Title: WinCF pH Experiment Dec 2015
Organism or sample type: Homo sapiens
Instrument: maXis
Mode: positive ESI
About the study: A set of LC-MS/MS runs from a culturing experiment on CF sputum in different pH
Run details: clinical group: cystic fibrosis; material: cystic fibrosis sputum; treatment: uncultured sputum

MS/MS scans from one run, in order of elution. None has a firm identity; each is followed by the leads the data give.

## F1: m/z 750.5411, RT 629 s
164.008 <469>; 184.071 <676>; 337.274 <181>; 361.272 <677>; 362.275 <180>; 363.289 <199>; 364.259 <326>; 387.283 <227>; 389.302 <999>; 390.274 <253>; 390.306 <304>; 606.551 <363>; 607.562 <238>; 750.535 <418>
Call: Best ion formula, uncertain: C43H77NO7P+. Likely class: Glycerophospholipids.
Assigned peaks: 750.535 = precursor; 607.562 = C39H75O4+; 390.274 = C20H41NO4P+; 389.302 = C25H41O3+; 364.259 = C18H39NO4P+; 363.289 = C23H39O3+; 361.272 = C23H37O3+; 337.274 = C21H37O3+

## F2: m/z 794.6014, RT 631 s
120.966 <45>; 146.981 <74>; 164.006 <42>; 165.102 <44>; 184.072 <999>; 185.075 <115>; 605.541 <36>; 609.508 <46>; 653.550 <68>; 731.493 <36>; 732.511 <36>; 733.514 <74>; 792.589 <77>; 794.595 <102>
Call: Likely the lipid PC O-38:5 (C46H84NO7P, [M+H]+).

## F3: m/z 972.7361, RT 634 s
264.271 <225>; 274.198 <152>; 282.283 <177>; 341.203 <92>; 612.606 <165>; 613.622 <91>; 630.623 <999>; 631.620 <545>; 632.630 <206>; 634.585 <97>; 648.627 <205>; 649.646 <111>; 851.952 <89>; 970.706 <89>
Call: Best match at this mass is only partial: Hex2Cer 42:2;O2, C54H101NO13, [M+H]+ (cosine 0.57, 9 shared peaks). Formula: undetermined.

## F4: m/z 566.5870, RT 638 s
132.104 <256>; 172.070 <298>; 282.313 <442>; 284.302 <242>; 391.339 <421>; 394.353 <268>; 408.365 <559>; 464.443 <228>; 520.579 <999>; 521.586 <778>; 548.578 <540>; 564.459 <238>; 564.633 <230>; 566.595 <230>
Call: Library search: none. Formula: undetermined. Mass differences fit H2O to 548.578. Small ions: 172.070 C6H10N3O3+.

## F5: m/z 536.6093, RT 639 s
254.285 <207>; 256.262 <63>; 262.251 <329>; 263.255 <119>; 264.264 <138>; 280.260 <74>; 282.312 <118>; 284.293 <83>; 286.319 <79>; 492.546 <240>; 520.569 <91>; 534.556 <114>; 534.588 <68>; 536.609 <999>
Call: Best ion formula, uncertain: C37H78N+.

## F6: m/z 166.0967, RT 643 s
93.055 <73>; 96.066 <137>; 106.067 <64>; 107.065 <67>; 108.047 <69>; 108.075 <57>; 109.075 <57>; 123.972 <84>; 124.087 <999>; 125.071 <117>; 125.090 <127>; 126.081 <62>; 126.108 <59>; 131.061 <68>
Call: Ion C8H12N3O+, likely [M+H]+ of C8H11N3O; structure open. This scan alone may not settle the call.
Assigned peaks: 125.071 = C6H9N2O+ (loss of C2H3N); 124.087 = C6H10N3+ (loss of C2H2O); 109.075 = C6H9N2+ (loss of C2H3NO)
Candidates for C8H11N3O [M+H]+, with the chance of each: N-(4,6-dimethylpyrimidin-2-yl)acetamide, CC(=O)Nc1nc(C)cc(C)n1 15%; something else 85%

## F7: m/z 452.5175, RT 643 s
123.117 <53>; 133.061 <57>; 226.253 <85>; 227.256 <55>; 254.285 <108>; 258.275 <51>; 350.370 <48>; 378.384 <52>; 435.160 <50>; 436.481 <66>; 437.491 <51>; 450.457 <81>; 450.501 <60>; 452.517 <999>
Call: Best ion formula, uncertain: C31H66N+. This scan alone may not settle the call.

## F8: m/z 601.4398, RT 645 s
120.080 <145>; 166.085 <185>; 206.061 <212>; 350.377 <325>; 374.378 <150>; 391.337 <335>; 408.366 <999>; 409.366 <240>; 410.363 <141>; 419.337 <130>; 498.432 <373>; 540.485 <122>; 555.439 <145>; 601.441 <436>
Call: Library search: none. Formula: undetermined. Mass differences fit CH2O2 to 555.439. Small ions: 120.080 C8H10N+.

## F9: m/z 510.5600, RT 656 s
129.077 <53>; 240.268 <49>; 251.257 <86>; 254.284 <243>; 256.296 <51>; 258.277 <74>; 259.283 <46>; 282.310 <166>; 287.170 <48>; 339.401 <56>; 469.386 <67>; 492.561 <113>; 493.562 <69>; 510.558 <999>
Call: Best ion formula, uncertain: C34H72NO+. This scan alone may not settle the call.

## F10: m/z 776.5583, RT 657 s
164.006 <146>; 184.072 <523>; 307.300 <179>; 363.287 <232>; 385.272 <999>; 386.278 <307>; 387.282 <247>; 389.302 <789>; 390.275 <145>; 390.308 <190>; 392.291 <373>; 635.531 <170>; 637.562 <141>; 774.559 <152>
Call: Best ion formula, uncertain: C45H79NO7P+. Likely class: Glycerophospholipids.
Assigned peaks: 389.302 = C25H41O3+; 363.287 = C23H39O3+; 307.300 = C21H39O+

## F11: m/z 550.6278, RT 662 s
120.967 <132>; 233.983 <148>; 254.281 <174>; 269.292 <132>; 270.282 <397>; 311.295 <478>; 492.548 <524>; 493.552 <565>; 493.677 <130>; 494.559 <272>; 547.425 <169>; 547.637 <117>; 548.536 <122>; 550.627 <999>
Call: Best ion formula, uncertain: C38H80N+. Some main peaks are unassigned, so the spectrum may be mixed.

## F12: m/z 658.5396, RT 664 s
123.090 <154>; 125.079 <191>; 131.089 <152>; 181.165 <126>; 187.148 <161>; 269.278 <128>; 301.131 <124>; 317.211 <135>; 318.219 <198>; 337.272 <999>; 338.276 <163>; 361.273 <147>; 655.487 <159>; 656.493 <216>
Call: Ion C41H72NO5+, likely [M+NH4]+ of C41H68O5; structure open.

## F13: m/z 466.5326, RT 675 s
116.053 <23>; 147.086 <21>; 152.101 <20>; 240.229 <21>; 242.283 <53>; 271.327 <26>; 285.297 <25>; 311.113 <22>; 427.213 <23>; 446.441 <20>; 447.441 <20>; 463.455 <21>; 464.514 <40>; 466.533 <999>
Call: Best ion formula, uncertain: C32H68N+.

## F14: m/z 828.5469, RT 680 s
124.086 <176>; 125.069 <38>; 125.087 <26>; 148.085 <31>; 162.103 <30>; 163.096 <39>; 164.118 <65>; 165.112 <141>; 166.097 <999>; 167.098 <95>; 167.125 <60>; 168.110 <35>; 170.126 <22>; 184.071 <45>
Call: Best ion formula, uncertain: C46H80NNaO8P+. This ion alone may not settle the call.
Assigned peaks: 165.112 = C7H17O4+

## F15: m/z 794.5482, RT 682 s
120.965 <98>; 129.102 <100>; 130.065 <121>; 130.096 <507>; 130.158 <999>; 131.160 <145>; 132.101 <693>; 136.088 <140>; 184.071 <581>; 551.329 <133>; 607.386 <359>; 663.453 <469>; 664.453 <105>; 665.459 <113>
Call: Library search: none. Formula: undetermined. Small ions: 130.158 C8H20N+, 130.096 C5H12N3O+, 130.065 C9H8N+.

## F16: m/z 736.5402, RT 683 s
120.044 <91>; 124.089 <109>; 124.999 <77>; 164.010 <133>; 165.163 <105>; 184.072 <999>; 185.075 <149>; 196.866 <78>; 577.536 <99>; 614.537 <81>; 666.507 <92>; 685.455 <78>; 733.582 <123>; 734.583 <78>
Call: A weak lead: PS O-33:0, C39H78NO9P, [M+H]+. This scan alone may not settle the call.
Assigned peaks: 666.507 = C35H73NO8P+ (loss of C4H6O); 165.163 = C12H21+; 164.010 = C4H7NO4P+; 124.999 = C2H6O4P+; 120.044 = C7H6NO+

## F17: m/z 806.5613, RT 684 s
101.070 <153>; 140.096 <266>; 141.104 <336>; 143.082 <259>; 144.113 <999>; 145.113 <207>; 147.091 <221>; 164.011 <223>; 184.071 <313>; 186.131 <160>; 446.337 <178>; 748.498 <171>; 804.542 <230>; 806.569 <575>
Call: A weak lead: PC 38:6, C46H80NO8P, [M+H]+. This scan alone may not settle the call.
Assigned peaks: 806.569 = precursor; 748.498 = C43H73O8P+•; 446.337 = C24H49NO4P+; 164.011 = C4H7NO4P+

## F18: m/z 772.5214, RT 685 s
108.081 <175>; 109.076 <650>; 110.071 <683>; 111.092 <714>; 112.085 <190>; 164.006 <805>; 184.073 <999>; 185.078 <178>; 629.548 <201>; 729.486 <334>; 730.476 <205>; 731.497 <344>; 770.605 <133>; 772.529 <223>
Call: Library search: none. Formula: undetermined. Mass differences fit C3H6 to 730.476. Small ions: 111.092 C6H11N2+, 109.076 C6H9N2+, 108.081 C7H10N+.

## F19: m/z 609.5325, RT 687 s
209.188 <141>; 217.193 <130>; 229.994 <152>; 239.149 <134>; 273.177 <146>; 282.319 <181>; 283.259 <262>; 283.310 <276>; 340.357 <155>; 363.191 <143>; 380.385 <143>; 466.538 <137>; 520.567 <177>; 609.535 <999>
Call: Best ion formula, uncertain: C38H70N2NaO2+. This ion alone may not settle the call.

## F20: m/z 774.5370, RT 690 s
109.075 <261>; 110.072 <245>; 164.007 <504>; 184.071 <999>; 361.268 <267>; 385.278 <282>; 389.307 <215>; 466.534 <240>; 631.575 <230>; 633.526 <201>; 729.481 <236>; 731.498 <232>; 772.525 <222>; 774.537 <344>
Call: Best ion formula, uncertain: C45H77NO7P+.

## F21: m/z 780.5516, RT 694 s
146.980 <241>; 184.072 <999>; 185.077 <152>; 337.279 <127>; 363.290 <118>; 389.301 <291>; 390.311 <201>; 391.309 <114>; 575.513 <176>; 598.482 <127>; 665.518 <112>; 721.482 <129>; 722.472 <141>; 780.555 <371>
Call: Ion C44H79NO8P+, likely [M+H]+ of C44H78NO8P; structure open. Likely class: Glycerophospholipids.
Assigned peaks: 780.555 = precursor; 722.472 = C40H69NO8P+ (loss of C4H10); 721.482 = C41H70O8P+ (loss of C3H9N); 390.311 = C21H45NO3P+; 389.301 = C25H41O3+; 363.290 = C23H39O3+

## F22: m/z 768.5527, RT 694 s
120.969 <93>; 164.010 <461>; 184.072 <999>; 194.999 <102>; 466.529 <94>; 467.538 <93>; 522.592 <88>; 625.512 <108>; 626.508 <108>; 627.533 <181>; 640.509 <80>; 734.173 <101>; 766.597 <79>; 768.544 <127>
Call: Best ion formula, uncertain: C43H79NO8P+. Likely class: Glycerophospholipids.
Assigned peaks: 768.544 = precursor; 627.533 = C41H71O4+; 164.010 = C4H7NO4P+; 120.969 = C2H2O4P+

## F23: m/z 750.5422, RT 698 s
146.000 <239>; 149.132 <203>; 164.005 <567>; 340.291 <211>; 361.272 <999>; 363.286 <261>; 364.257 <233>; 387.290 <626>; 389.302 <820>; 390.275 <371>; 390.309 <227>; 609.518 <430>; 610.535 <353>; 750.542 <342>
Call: A weak lead: PE O-38:6, C43H76NO7P, [M+H]+.
Assigned peaks: 750.542 = precursor; 390.309 = C21H45NO3P+; 390.275 = C20H41NO4P+; 389.302 = C25H41O3+; 387.290 = C25H39O3+; 364.257 = C18H39NO4P+; 363.286 = C23H39O3+; 361.272 = C23H37O3+; 149.132 = C11H17+; 146.000 = C4H5NO3P+

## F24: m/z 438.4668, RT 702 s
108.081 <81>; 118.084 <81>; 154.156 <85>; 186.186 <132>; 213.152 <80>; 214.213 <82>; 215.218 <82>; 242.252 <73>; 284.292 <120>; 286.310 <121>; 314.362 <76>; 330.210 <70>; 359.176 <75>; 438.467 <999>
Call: Best ion formula, uncertain: C29H60NO+. This scan alone may not settle the call.

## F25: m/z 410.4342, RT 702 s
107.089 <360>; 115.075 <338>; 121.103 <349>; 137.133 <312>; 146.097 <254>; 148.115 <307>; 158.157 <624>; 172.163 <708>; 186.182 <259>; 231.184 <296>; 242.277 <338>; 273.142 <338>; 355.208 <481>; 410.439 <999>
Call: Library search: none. Formula: undetermined. Small ions: 137.133 C10H17+.

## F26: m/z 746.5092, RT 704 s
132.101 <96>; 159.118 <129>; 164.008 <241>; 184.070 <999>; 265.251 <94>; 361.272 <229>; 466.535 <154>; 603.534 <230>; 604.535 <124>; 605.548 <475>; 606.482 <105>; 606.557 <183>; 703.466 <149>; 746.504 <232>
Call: Best ion formula, uncertain: C43H73NO7P+.

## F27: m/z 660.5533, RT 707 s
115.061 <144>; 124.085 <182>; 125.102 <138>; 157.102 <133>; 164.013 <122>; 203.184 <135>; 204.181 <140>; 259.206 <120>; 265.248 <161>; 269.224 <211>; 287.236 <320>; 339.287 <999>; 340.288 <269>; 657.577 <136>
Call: Ion C41H74NO5+, likely [M+NH4]+ of C41H70O5; structure open.

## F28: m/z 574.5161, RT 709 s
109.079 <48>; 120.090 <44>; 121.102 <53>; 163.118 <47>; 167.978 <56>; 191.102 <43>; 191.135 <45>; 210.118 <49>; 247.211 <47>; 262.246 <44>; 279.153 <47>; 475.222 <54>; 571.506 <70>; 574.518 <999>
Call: Best ion formula, uncertain: C35H69NNaO3+. This ion alone may not settle the call.

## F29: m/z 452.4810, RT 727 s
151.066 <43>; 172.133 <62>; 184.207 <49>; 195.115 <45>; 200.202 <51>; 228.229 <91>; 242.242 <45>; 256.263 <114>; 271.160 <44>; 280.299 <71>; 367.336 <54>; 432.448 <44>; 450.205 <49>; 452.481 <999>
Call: Best ion formula, uncertain: C30H62NO+.
